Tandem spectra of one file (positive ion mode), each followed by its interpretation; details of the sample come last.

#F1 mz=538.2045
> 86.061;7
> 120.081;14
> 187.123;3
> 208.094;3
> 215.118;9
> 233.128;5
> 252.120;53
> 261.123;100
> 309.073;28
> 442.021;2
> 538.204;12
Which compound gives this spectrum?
Composition C27H33NNaO9+; not identified further. This scan alone may not settle the call. RT = 3.1 min

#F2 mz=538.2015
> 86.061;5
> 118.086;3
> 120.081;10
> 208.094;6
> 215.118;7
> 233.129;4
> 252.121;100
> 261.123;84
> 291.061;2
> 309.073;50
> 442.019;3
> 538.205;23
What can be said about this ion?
C27H33NNaO9+; most likely C27H33NO9 as [M+Na]+. No structure assigned. This scan alone may not settle the call. RT = 3.2 min.
Peaks:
m/z 538.205 precursor
m/z 309.073 C16H14NaO5+
m/z 252.121 C11H19NNaO4+
m/z 208.094 C9H15NNaO3+
m/z 120.081 C8H10N+
m/z 86.061 C4H8NO+
Possible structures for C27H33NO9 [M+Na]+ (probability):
Actinoflavoside, CC(O)C(C)C(=O)NC1CC(Oc2cc(CO)c3c(c2O)OC(c2ccccc2)CC3=O)OC(C)C1O, p=32%
none of these, p=68%

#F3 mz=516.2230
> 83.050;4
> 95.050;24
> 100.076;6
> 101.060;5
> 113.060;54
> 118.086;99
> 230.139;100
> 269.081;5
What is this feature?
[M+H]+ of C27H33NO9; a weak lead is Actinoflavoside, CC(O)C(C)C(=O)NC1CC(Oc2cc(CO)c3c(c2O)OC(c2ccccc2)CC3=O)OC(C)C1O or something close to it. RT = 3.2 min.
Peaks:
m/z 269.081 C16H13O4+
m/z 230.139 C11H20NO4+
m/z 118.086 C5H12NO2+
m/z 113.060 C6H9O2+
m/z 101.060 C5H9O2+
m/z 100.076 C5H10NO+
m/z 95.050 C6H7O+
Possible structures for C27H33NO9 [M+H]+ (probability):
Actinoflavoside, CC(O)C(C)C(=O)NC1CC(Oc2cc(CO)c3c(c2O)OC(c2ccccc2)CC3=O)OC(C)C1O, p=25%
none of these, p=75%

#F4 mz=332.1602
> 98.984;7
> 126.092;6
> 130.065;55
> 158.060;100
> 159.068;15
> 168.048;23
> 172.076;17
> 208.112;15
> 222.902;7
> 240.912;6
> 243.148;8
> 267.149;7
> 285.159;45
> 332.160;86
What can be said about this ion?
Best ion formula, uncertain: C17H22N3O4+. RT = 3.2 min.
Peaks:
m/z 332.160 precursor
m/z 243.148 C15H19N2O+ (loss of C2H3NO3)
m/z 208.112 C15H14N+
m/z 172.076 C11H10NO+
m/z 159.068 C10H9NO+•
m/z 158.060 C10H8NO+
m/z 130.065 C9H8N+
m/z 126.092 C7H12NO+

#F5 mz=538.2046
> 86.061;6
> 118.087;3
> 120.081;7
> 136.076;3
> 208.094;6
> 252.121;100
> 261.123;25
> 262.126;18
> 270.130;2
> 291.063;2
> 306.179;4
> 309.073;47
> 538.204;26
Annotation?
C27H33NNaO9+; most likely C27H33NO9 as [M+Na]+. No structure assigned. Another ion of the same compound would help confirm this. RT = 3.2 min.
Peaks:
m/z 538.204 precursor
m/z 309.073 C16H14NaO5+
m/z 262.126 C9H21NNaO6+
m/z 252.121 C11H19NNaO4+
m/z 208.094 C9H15NNaO3+
m/z 120.081 C8H10N+
m/z 86.061 C4H8NO+

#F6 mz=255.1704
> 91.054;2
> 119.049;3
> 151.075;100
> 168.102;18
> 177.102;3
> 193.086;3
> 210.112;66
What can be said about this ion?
C13H23N2O3+; most likely C13H19NO3 as [M+NH4]+. No structure assigned. RT = 3.3 min.
Peaks:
m/z 210.112 C11H16NO3+ (loss of C2H7N)
m/z 168.102 C9H14NO2+ (loss of C4H9NO)
m/z 151.075 C9H11O2+
Possible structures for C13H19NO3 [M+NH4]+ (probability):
CCCC(=O)NCCc1ccc(O)c(OC)c1 (in silico), p=15%
COc1cc(CCNC(=O)C(C)C)ccc1O (in silico), p=6%
none of these, p=79%

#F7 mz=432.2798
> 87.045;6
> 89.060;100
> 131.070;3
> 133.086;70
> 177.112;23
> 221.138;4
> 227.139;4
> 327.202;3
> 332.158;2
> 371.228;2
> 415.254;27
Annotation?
Likely Nonaethylene glycol, OCCOCCOCCOCCOCCOCCOCCOCCOCCO (C18H38O10, [M+NH4]+). Class: Organooxygen compounds. RT = 3.3 min.
Peaks:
m/z 415.254 C18H39O10+ (loss of NH3)
m/z 177.112 C8H17O4+ (piece *CCOCCOCCOCCO)
m/z 133.086 C6H13O3+ (piece *CCOCCOCCO)
m/z 89.060 C4H9O2+ (piece *CCOCCO)
m/z 87.045 C4H7O2+
Possible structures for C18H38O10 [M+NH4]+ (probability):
Nonaethylene glycol, OCCOCCOCCOCCOCCOCCOCCOCCOCCO, p=88%
none of these, p=12%

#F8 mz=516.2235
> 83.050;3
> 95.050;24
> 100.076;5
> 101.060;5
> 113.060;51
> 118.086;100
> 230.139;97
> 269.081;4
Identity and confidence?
[M+H]+ of C27H33NO9; a weak lead is Actinoflavoside, CC(O)C(C)C(=O)NC1CC(Oc2cc(CO)c3c(c2O)OC(c2ccccc2)CC3=O)OC(C)C1O or something close to it. RT = 3.3 min.
Peaks:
m/z 269.081 C16H13O4+
m/z 230.139 C11H20NO4+
m/z 118.086 C5H12NO2+
m/z 113.060 C6H9O2+
m/z 101.060 C5H9O2+
m/z 100.076 C5H10NO+
m/z 95.050 C6H7O+
Possible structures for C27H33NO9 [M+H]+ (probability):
Actinoflavoside, CC(O)C(C)C(=O)NC1CC(Oc2cc(CO)c3c(c2O)OC(c2ccccc2)CC3=O)OC(C)C1O, p=25%
none of these, p=75%

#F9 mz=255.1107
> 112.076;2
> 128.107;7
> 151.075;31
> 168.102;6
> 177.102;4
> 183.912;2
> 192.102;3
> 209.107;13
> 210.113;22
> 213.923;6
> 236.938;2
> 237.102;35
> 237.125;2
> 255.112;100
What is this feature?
C13H16N2NaO2+; most likely C13H16N2O2 as [M+Na]+. No structure assigned. Another ion of the same compound would help confirm this. RT = 3.3 min.
Peaks:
m/z 255.112 precursor
m/z 210.113 C12H15N2Na+•
m/z 192.102 C11H14NO2+ (loss of C2H2NNa)
m/z 177.102 C10H13N2O+ (loss of C3H3NaO)
m/z 168.102 C9H14NO2+ (loss of C4H2NNa)
m/z 151.075 C9H11O2+
m/z 128.107 C7H14NO+
m/z 112.076 C6H10NO+

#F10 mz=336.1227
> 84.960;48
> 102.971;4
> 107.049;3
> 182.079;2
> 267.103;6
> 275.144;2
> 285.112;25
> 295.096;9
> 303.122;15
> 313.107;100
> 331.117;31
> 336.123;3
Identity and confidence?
Likely calcium adduct ion: CaC14H22N3O4+. RT = 3.4 min

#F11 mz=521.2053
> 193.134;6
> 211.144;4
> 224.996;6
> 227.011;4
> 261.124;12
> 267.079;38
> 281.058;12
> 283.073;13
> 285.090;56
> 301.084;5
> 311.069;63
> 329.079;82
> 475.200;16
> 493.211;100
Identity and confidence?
Neutral losses: CO to 493.211, CH2O2 to 475.200. RT = 3.4 min

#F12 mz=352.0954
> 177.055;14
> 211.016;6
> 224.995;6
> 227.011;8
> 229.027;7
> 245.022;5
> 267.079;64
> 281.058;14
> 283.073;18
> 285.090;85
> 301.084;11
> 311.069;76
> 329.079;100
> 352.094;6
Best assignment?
Likely iron adduct ion: FeC14H22N3O4+. This scan alone may not settle the call. RT = 3.4 min

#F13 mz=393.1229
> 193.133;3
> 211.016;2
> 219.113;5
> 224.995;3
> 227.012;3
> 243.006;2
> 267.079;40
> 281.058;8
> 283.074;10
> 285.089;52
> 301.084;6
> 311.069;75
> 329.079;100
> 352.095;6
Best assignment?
Likely iron adduct ion: FeC18H27NO5+. RT = 3.4 min

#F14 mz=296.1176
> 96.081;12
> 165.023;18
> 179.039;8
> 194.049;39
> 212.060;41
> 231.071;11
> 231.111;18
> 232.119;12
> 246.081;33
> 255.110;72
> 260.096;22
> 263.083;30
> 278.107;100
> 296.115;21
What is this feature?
Best ion formula, uncertain: C12H18N5O2S+. RT = 3.4 min.
Peaks:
m/z 296.115 precursor
m/z 278.107 C12H16N5OS+ (loss of H2O)
m/z 263.083 C11H13N5OS+•
m/z 260.096 C12H14N5S+ (loss of 2 H2O)
m/z 246.081 C11H12N5S+ (loss of CH6O2)
m/z 232.119 C11H14N5O+ (loss of CH4OS)
m/z 231.111 C11H13N5O+•
m/z 231.071 C11H11N4S+ (loss of CH7NO2)
m/z 212.060 C7H10N5OS+ (loss of C5H8O)
m/z 194.049 C7H8N5S+
m/z 179.039 C7H7N4S+
m/z 165.023 C6H5N4S+
m/z 96.081 C6H10N+

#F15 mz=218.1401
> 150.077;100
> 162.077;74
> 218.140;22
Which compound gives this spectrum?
[M+H]+ of C11H15N5; best candidate, uncertain: 9-methyl-N-(3-methylbut-2-enyl)purin-6-amine, CC(C)=CCNc1ncnc2c1ncn2C. RT = 3.4 min.
Peaks:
m/z 218.140 precursor
m/z 162.077 C7H8N5+ (loss of C4H8)
m/z 150.077 C6H8N5+ (loss of C5H8)
Possible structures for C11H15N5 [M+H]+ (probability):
9-methyl-N-(3-methylbut-2-enyl)purin-6-amine, CC(C)=CCNc1ncnc2c1ncn2C, p=51%
CC(C)=CCNc1ncnc2c1cnn2C, p=7%
7-methyl-N-(3-methylbut-2-enyl)purin-6-amine, CC(C)=CCNc1ncnc2ncn(C)c12, p=7%
none of these, p=35%

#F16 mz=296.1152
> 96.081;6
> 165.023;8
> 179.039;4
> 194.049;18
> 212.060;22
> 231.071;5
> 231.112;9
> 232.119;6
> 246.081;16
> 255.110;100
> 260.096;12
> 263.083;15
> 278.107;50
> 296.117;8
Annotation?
Best ion formula, uncertain: C12H18N5O2S+. RT = 3.4 min.
Peaks:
m/z 296.117 precursor
m/z 278.107 C12H16N5OS+ (loss of H2O)
m/z 263.083 C11H13N5OS+•
m/z 260.096 C12H14N5S+ (loss of 2 H2O)
m/z 246.081 C11H12N5S+ (loss of CH6O2)
m/z 232.119 C11H14N5O+ (loss of CH4OS)
m/z 231.071 C11H11N4S+ (loss of CH7NO2)
m/z 212.060 C7H10N5OS+ (loss of C5H8O)
m/z 194.049 C7H8N5S+
m/z 179.039 C7H7N4S+
m/z 165.023 C6H5N4S+
m/z 96.081 C6H10N+

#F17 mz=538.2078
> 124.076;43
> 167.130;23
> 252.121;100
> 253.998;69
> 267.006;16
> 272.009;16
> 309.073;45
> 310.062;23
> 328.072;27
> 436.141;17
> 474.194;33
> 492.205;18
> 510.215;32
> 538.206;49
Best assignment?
Best ion formula, uncertain: C27H33NNaO9+. Another ion of the same compound would help confirm this. RT = 3.5 min.
Peaks:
m/z 538.206 precursor
m/z 436.141 C24H22NO7+
m/z 309.073 C16H14NaO5+
m/z 252.121 C11H19NNaO4+
m/z 124.076 C7H10NO+

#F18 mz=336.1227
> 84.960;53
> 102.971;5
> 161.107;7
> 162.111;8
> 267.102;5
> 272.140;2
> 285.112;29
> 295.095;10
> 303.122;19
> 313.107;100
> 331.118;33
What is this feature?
Likely calcium adduct ion: CaC14H22N3O4+. RT = 3.5 min

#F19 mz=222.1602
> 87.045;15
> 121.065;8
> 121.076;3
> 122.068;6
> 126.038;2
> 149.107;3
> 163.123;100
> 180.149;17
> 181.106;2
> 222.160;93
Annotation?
C12H20N3O+; most likely C12H19N3O as [M+H]+. No structure assigned. RT = 3.5 min.
Peaks:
m/z 222.160 precursor
m/z 180.149 C10H18N3+ (loss of C2H2O)
m/z 163.123 C10H15N2+ (loss of C2H5NO)
m/z 121.065 C8H9O+

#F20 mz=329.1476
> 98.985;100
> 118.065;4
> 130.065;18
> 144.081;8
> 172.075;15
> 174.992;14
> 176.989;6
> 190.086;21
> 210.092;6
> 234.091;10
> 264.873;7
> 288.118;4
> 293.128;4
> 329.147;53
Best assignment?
Likely COc1cc(C=CC(=O)NCCCCNC(C)=O)ccc1O (C16H22N2O4, [M+Na]+). Class: Cinnamic acids and derivatives. Another ion of the same compound would help confirm this. RT = 3.5 min.
Peaks:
m/z 329.147 precursor
m/z 234.091 C16H12NO+ (loss of H10NNaO3)
m/z 210.092 C14H12NO+
m/z 190.086 C11H12NO2+
m/z 172.075 C11H10NO+
m/z 144.081 C10H10N+
m/z 130.065 C9H8N+

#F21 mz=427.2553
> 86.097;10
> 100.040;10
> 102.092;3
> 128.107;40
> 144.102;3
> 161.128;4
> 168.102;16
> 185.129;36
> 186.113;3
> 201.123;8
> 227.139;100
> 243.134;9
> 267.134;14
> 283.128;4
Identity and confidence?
Best ion formula, uncertain: C20H35N4O6+. RT = 3.5 min.
Peaks:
m/z 267.134 C13H19N2O4+
m/z 243.134 C11H19N2O4+
m/z 227.139 C11H19N2O3+
m/z 201.123 C9H17N2O3+
m/z 185.129 C9H17N2O2+
m/z 168.102 C9H14NO2+
m/z 128.107 C7H14NO+
m/z 100.040 C4H6NO2+
m/z 86.097 C5H12N+

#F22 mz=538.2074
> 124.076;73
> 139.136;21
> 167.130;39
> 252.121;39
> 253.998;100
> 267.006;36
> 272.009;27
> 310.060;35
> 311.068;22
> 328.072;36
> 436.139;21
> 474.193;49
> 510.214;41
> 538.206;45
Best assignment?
Neutral losses: CO to 510.214, CH2O2 + H2O to 474.193. Fragments with one fitting formula: 124.076 C7H10NO+. RT = 3.5 min

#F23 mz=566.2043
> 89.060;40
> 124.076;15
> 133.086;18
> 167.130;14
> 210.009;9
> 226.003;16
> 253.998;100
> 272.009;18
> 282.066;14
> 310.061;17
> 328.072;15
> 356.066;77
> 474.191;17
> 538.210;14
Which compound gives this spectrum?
Neutral losses: CO to 538.210. Fragments with one fitting formula: 124.076 C7H10NO+, 89.060 C4H9O2+. Often a marker: 89.060 (polyethylene glycol unit); isomers are possible. RT = 3.6 min

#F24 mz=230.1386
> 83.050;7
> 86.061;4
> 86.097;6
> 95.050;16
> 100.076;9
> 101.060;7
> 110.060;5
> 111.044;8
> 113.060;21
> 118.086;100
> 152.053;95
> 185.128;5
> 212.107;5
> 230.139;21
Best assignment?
Composition C11H20NO4+; not identified further. This scan alone may not settle the call. RT = 3.6 min.
Peaks:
m/z 230.139 precursor
m/z 113.060 C6H9O2+
m/z 111.044 C6H7O2+
m/z 101.060 C5H9O2+
m/z 95.050 C6H7O+
m/z 83.050 C5H7O+

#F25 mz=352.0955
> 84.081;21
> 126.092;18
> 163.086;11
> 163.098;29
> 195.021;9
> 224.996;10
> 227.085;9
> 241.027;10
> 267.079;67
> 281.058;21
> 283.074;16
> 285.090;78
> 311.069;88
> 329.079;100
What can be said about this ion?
Likely iron adduct ion: FeC14H22N3O4+. RT = 3.6 min

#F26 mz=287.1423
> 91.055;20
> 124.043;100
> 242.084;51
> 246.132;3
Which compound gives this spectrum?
Neutral losses: C2H7N to 242.084. Tentative formulas, best first: C13H23N2O3S+ (score 0.73, explains 93%). The first would be C13H22N2O3S as [M+H]+. Under C13H23N2O3S+: fragments: 242.084 C11H16NO3S+, 124.043 C3H10NO2S+, 91.055 C7H7+. RT = 3.6 min

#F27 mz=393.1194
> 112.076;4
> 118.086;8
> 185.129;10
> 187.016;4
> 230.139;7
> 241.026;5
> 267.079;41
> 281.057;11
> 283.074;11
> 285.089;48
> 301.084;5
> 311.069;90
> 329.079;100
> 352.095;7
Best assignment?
Likely iron adduct ion: FeC18H27NO5+. RT = 3.6 min

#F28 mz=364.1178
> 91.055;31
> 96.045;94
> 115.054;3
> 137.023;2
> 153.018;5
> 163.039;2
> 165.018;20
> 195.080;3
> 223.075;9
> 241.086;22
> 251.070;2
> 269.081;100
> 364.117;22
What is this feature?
C21H18NO5+; most likely C21H17NO5 as [M+H]+. No structure assigned. RT = 3.6 min.
Peaks:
m/z 364.117 precursor
m/z 269.081 C16H13O4+ (loss of C5H5NO)
m/z 241.086 C15H13O3+
m/z 223.075 C15H11O2+
m/z 165.018 C8H5O4+
m/z 153.018 C7H5O4+
m/z 96.045 C5H6NO+
m/z 91.055 C7H7+

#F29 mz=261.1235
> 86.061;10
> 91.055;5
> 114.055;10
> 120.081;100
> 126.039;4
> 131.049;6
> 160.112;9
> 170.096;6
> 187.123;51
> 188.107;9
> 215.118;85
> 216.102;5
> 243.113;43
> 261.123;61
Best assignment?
Likely cyclo(-L-Phe-D-6-Hyp), O=C1C(Cc2ccccc2)N=C(O)C2(O)CCCN12 or a close isomer (C14H16N2O3, [M+H]+). Class: Carboxylic acids and derivatives. RT = 3.7 min.
Peaks:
m/z 261.123 precursor
m/z 243.113 C14H15N2O2+ (loss of H2O)
m/z 216.102 C13H14NO2+ (loss of CH3NO)
m/z 215.118 C13H15N2O+ (loss of CH2O2)
m/z 188.107 C12H14NO+ (loss of C2H3NO2)
m/z 187.123 C12H15N2+ (loss of C2H2O3)
m/z 170.096 C12H12N+ (loss of C2H5NO3)
m/z 160.112 C11H14N+
m/z 131.049 C9H7O+
m/z 120.081 C8H10N+
m/z 114.055 C5H8NO2+
m/z 91.055 C7H7+
m/z 86.061 C4H8NO+
Possible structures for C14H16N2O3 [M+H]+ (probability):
cyclo(Phe-4-Hyp), O=C1C(Cc2ccccc2)N=C(O)C2CC(O)CN12, p=30%
cyclo(-L-Phe-D-6-Hyp), O=C1C(Cc2ccccc2)N=C(O)C2(O)CCCN12, p=22%
O=C1NC(Cc2ccccc2)C(=O)N2CCC(O)C12, p=8%
3S-hydroxylcyclo(S-Pro-S-Phe), O=C1NC(Cc2ccccc2)C(=O)N2C(O)CCC12, p=6%
none of these, p=34%

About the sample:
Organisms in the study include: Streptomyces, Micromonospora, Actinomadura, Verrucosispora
Mass spectrometer: Q Exactive
Study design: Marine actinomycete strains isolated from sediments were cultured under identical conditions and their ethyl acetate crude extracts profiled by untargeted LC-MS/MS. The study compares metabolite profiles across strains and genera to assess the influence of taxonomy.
Strain: PTE-028
Material: bacterial culture crude extract
Extract: ethyl acetate
Time: 7 days
Medium: medium A1
Method: Q Exactive, C18, positive mode
Study: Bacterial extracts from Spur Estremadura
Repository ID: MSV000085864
